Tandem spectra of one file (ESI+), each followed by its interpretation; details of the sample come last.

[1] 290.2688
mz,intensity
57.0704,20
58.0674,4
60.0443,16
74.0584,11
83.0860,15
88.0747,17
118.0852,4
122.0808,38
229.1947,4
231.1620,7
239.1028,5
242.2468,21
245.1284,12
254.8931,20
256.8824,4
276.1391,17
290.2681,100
Best ion formula, uncertain: C16H36NO3+. Estimated probability 0.79. Eluted at 5.0 min.
Candidates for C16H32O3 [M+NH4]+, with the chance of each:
hydroxyhexadecanoate, CCCCCCCCCCCCCCC(O)C(=O)O 0.25
other 0.75
Peak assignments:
57.0704 C4H9+
60.0443 C2H6NO+
83.0860 C6H11+
88.0747 C4H10NO+
118.0852 C5H12NO2+
122.0808 C4H12NO3+
242.2468 C15H32NO+ loss of CH4O2
290.2681 precursor

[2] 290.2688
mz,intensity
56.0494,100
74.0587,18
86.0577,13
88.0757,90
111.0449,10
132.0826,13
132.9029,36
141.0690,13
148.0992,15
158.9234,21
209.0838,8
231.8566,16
The ion is C16H36NO3+. Estimated probability 0.94. Eluted at 5.0 min.
Candidates, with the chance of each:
16-hydroxypalmitic acid, O=C(O)CCCCCCCCCCCCCCCO as [M+NH4]+ 0.30
5-[(3-hexoxy-2-hydroxypropyl)amino]-4,4-dimethylpentan-1-ol, CCCCCCOCC(O)CNCC(C)(C)CCCO as [M+H]+ 0.03
1-[bis(2-hydroxyethyl)amino]dodecan-2-ol, CCCCCCCCCCC(O)CN(CCO)CCO as [M+H]+ 0.03
other 0.64
Peak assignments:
56.0494 C3H6N+
88.0757 C4H10NO+

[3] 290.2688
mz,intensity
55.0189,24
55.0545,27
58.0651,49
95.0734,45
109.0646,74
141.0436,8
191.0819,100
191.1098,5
The ion is C16H36NO3+. A better scan would help confirm this. Estimated probability 0.95. Eluted at 5.0 min.
Candidates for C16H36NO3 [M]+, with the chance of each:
dodecyl-hydroxy-bis(2-hydroxyethyl)azanium, CCCCCCCCCCCC[N+](O)(CCO)CCO 0.29
other 0.71
Peak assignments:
55.0545 C4H7+
58.0651 C3H8N+
109.0646 C7H9O+

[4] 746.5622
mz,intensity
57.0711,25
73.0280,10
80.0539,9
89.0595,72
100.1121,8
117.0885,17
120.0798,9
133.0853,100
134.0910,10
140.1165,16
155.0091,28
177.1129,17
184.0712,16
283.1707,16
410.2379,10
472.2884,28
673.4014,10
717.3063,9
[M+NH4]+ of C37H76O13; a weak lead is CCCCCCCCCCCCCOCCOCCOCCOCCOCCOCCOCCOCCOCCOCCOCCOCCO or something close to it. Estimated probability 0.51. Eluted at 5.0 min.
Candidates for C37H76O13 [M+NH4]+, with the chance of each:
CCCCCCCCCCCCCOCCOCCOCCOCCOCCOCCOCCOCCOCCOCCOCCOCCO 0.26
CC(C)CCCCCCCCCCOCCOCCOCCOCCOCCOCCOCCOCCOCCOCCOCCOCCO 0.04
other 0.70
Peak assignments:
73.0280 C3H5O2+
89.0595 C4H9O2+
133.0853 C6H13O3+
410.2379 C18H36NO9+

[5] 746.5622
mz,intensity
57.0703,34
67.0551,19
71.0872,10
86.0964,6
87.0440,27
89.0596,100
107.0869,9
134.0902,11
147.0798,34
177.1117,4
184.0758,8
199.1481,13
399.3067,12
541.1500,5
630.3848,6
[M+NH4]+ of C37H76O13; a weak lead is CCCCCCCCCCCCCOCCOCCOCCOCCOCCOCCOCCOCCOCCOCCOCCOCCO or something close to it. Estimated probability 0.51. Eluted at 5.0 min.
Candidates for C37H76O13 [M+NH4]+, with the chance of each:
CCCCCCCCCCCCCOCCOCCOCCOCCOCCOCCOCCOCCOCCOCCOCCOCCO 0.17
other 0.83
Peak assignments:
57.0703 C4H9+
67.0551 C5H7+
87.0440 C4H7O2+
89.0596 C4H9O2+
147.0798 C10H11O+
177.1117 C8H17O4+
184.0758 C12H10NO+
199.1481 C15H19+

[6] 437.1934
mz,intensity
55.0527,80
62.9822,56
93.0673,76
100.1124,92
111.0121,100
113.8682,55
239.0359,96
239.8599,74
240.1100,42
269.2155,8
Best ion formula, uncertain: C24H30NaO6+. A better scan would help confirm this. Much of the strong signal is not assigned to this ion. Eluted at 5.0 min.

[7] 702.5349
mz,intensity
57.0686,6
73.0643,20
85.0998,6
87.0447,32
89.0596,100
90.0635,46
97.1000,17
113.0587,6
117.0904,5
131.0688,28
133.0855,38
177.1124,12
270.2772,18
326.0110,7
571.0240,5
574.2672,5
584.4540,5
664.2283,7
Ion C35H76NO12+, likely [M+NH4]+ of C35H72O12; structure open. Estimated probability 0.74. Eluted at 5.1 min.
Candidates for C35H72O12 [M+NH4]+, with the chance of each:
CCCCCCCCCCCCCOCCOCCOCCOCCOCCOCCOCCOCCOCCOCCOCCO 0.17
other 0.83
Peak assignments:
73.0643 C4H9O+
87.0447 C4H7O2+
89.0596 C4H9O2+
113.0587 C6H9O2+
117.0904 C6H13O2+
133.0855 C6H13O3+
177.1124 C8H17O4+

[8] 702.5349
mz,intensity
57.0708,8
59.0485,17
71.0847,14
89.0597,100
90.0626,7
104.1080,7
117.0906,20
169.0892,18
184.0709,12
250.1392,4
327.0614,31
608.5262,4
Best ion formula, uncertain: C35H76NO12+. A better scan would help confirm this. Estimated probability 0.73. Eluted at 5.1 min.
Peak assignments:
59.0485 C3H7O+
71.0847 C5H11+
89.0597 C4H9O2+
117.0906 C6H13O2+
169.0892 C12H11N+•

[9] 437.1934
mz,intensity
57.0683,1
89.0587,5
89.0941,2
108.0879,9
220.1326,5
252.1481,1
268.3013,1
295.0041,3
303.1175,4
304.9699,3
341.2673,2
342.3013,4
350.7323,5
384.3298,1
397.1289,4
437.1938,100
Best ion formula, uncertain: C24H30NaO6+. A better scan would help confirm this. Eluted at 5.1 min.

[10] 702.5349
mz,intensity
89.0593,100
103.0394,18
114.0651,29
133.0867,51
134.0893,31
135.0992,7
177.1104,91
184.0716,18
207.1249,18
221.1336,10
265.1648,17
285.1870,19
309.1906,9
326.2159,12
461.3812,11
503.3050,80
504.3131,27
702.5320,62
Best ion formula, uncertain: C35H76NO12+. A better scan would help confirm this. Eluted at 5.1 min.

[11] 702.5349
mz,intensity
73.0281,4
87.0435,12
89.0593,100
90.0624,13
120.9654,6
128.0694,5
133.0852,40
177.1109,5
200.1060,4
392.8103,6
Best ion formula, uncertain: C35H76NO12+. Estimated probability 0.58. Eluted at 5.1 min.
Candidates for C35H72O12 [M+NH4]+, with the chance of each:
CCCCCCCCCCCCCOCCOCCOCCOCCOCCOCCOCCOCCOCCOCCOCCO 0.41
other 0.59
Peak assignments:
73.0281 C3H5O2+
87.0435 C4H7O2+
89.0593 C4H9O2+
133.0852 C6H13O3+
177.1109 C8H17O4+
200.1060 C13H14NO+

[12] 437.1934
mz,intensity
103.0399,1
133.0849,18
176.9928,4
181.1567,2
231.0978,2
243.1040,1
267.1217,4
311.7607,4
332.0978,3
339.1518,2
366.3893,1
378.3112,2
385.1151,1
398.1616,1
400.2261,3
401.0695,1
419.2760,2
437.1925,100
Best ion formula, uncertain: C24H30NaO6+. A better scan would help confirm this. Estimated probability 0.69. Eluted at 5.1 min.
Peak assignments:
181.1567 C10H22NaO+
267.1217 C14H19O5+
437.1925 precursor

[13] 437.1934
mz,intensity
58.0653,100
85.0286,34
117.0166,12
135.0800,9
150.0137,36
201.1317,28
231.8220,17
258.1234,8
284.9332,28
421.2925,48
Best ion formula, uncertain: C24H30NaO6+. A better scan would help confirm this. Much of the strong signal is not assigned to this ion. Eluted at 5.1 min.

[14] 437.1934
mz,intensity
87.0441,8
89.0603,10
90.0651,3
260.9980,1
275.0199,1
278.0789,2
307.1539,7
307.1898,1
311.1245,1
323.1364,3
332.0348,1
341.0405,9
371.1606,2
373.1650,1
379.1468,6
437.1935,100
Best ion formula, uncertain: C24H30NaO6+. A better scan would help confirm this. Estimated probability 0.88. Eluted at 5.1 min.
Candidates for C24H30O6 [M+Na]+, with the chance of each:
Eplerenone, COC(=O)C1CC2=CC(=O)CCC2(C)C23OC2CC2(C)C(CCC24CCC(=O)O4)C13 0.35
other 0.65
Peak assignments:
87.0441 C4H7O2+
278.0789 C14H14O6+•
307.1539 C17H23O5+
307.1898 C18H27O4+
311.1245 C17H20NaO4+
373.1650 C21H25O6+ loss of C3H5Na
437.1935 precursor

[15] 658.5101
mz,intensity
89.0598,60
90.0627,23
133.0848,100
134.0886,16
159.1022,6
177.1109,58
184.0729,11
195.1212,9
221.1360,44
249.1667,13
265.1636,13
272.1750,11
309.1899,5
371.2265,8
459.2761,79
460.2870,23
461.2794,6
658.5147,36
Best ion formula, uncertain: C33H72NO11+. A better scan would help confirm this. Estimated probability 0.73. Eluted at 5.1 min.
Candidates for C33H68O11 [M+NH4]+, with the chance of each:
C13-Alcohol-10-ethoxylate, CCCCCCCCCCCCCOCCOCCOCCOCCOCCOCCOCCOCCOCCOCCO 0.16
CCCCCCCOCCOCCOCCOCCOCCOCCOCCOCCOCCOCCOCCCCCC 0.03
other 0.81
Peak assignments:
89.0598 C4H9O2+
133.0848 C6H13O3+
159.1022 C8H15O3+
177.1109 C8H17O4+
184.0729 C9H12O4+•
265.1636 C12H25O6+
309.1899 C14H29O7+
371.2265 C16H35O9+
658.5147 precursor

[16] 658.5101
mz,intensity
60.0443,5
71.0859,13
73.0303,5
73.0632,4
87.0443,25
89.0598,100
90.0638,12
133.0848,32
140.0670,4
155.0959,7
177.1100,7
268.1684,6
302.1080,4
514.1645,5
Ion C33H72NO11+, likely [M+NH4]+ of C33H68O11; structure open. A better scan would help confirm this. Estimated probability 0.85. Eluted at 5.1 min.
Candidates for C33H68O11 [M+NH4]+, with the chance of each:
CCCCCCCCCCCC(C)OCCOCCOCCOCCOCCOCCOCCOCCOCCOCCO 0.11
C13-Alcohol-10-ethoxylate, CCCCCCCCCCCCCOCCOCCOCCOCCOCCOCCOCCOCCOCCOCCO 0.09
other 0.80
Peak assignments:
71.0859 C5H11+
87.0443 C4H7O2+
89.0598 C4H9O2+
133.0848 C6H13O3+
268.1684 C18H22NO+
302.1080 C9H20NO10+

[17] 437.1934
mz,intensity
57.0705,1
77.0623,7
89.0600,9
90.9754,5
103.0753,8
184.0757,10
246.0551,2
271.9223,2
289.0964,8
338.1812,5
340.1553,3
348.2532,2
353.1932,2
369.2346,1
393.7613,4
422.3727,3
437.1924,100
Small ions: 103.0753 C5H11O2+, 89.0600 C4H9O2+. Eluted at 5.1 min.

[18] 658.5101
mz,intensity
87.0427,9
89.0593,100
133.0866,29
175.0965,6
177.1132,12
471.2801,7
Ion C33H72NO11+, likely [M+NH4]+ of C33H68O11; structure open. A better scan would help confirm this. Estimated probability 0.85. Eluted at 5.1 min.
Candidates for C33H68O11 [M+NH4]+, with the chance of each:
CCCCCCCCCCCC(C)OCCOCCOCCOCCOCCOCCOCCOCCOCCOCCO 0.11
C13-Alcohol-10-ethoxylate, CCCCCCCCCCCCCOCCOCCOCCOCCOCCOCCOCCOCCOCCOCCO 0.09
other 0.80
Peak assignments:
89.0593 C4H9O2+
133.0866 C6H13O3+
175.0965 C8H15O4+

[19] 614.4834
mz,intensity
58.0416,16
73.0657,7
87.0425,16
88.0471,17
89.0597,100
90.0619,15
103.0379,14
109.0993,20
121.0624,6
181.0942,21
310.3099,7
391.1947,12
Best ion formula, uncertain: C31H68NO10+. Estimated probability 0.79. Eluted at 5.2 min.
Peak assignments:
89.0597 C4H9O2+
103.0379 C4H7O3+
310.3099 C20H40NO+

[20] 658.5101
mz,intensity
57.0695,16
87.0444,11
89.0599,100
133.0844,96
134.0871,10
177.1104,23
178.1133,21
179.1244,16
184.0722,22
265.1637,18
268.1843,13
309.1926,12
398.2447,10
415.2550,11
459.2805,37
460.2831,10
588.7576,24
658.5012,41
Ion C33H72NO11+, likely [M+NH4]+ of C33H68O11; structure open. Eluted at 5.2 min.

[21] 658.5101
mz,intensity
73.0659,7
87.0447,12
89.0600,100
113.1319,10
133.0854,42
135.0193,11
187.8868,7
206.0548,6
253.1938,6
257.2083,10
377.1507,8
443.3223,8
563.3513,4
Ion C33H72NO11+, likely [M+NH4]+ of C33H68O11; structure open. A better scan would help confirm this. Estimated probability 0.85. Eluted at 5.2 min.
Candidates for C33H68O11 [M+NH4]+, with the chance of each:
CCCCCCCCCCCC(C)OCCOCCOCCOCCOCCOCCOCCOCCOCCOCCO 0.11
C13-Alcohol-10-ethoxylate, CCCCCCCCCCCCCOCCOCCOCCOCCOCCOCCOCCOCCOCCOCCO 0.09
other 0.80
Peak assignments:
87.0447 C4H7O2+
89.0600 C4H9O2+
113.1319 C8H17+
133.0854 C6H13O3+
253.1938 C19H25+

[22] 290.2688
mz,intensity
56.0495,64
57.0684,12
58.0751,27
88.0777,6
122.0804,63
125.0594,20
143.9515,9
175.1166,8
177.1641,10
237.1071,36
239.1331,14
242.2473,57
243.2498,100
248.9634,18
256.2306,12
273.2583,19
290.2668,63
The ion is C16H36NO3+. A better scan would help confirm this. Eluted at 5.2 min.

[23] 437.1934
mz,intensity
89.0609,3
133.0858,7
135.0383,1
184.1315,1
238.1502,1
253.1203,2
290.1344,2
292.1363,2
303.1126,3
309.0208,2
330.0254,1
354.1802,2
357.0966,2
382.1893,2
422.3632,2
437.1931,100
Best ion formula, uncertain: C24H30NaO6+. A better scan would help confirm this. Eluted at 5.2 min.

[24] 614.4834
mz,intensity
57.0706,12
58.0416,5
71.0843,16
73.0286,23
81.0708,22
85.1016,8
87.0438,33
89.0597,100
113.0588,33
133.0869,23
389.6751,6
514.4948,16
[M+NH4]+ of C31H64O10; a weak lead is CCCCCCCCCCCCCOCCOCCOCCOCCOCCOCCOCCOCCOCCO or something close to it. Likely class: Organooxygen compounds. Estimated probability 0.51. Eluted at 5.2 min.
Candidates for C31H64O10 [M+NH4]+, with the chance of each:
CCCCCCCCCCCCCOCCOCCOCCOCCOCCOCCOCCOCCOCCO 0.27
other 0.73
Peak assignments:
57.0706 C4H9+
73.0286 C3H5O2+
85.1016 C6H13+
87.0438 C4H7O2+
89.0597 C4H9O2+
113.0588 C6H9O2+

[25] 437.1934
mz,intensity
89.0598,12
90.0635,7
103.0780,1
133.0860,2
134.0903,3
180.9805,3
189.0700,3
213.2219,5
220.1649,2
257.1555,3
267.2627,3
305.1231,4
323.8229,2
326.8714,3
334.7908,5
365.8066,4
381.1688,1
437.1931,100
Best ion formula, uncertain: C24H30NaO6+. A better scan would help confirm this. Eluted at 5.2 min.

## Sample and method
Source: Tunicata
Instrument: 6545 Q-TOF LC/MS
Preparation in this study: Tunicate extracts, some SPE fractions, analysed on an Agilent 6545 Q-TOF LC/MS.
Material: tunicate
Method: Agilent 6545 Q-TOF LC/MS
Project: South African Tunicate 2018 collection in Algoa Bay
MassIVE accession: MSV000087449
